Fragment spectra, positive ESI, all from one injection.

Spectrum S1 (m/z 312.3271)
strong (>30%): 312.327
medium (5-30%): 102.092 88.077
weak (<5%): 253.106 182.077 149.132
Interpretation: The ion is C20H42NO+. This scan alone may not settle the call. Elutes at 9.8 min.

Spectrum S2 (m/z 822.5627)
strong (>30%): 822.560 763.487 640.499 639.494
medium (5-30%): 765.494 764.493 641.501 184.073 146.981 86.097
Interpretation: The ion is C44H82NNaO9P+. Likely class: Glycerophospholipids. Elutes at 9.8 min.
Peak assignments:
- 86.097 C5H12N+
- 146.981 C3HNO6+•
- 763.487 C41H73NaO9P+
- 822.560 C44H82NNaO9P+ (precursor)

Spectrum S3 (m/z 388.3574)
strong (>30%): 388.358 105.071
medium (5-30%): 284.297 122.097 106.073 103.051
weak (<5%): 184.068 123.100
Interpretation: [M+H]+ of C26H45NO; a weak lead is N-(2-phenylethyl)octadecanamide, CCCCCCCCCCCCCCCCCC(=O)NCCc1ccccc1 or something close to it. The candidate was generated in silico. Likely class: Fatty Acyls. Elutes at 10.0 min.
Peak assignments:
- 105.071 C8H9+
- 122.097 C8H12N+
- 388.358 C26H46NO+ (precursor)
Structure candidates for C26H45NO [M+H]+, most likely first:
- N-(2-phenylethyl)octadecanamide, CCCCCCCCCCCCCCCCCC(=O)NCCc1ccccc1 (in silico) (62%)
- something else (38%)

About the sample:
Source given for the study: food metagenome
MS platform: maXis
Preparation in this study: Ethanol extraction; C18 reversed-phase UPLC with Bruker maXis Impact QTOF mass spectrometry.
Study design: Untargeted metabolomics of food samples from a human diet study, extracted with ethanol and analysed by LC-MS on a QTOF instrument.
Extract: ethanol
Material: food
Method: C18 RP-UPLC, Bruker maXis Impact QTOF
Title: ONR - Human Diet - QTOF
Keywords: food
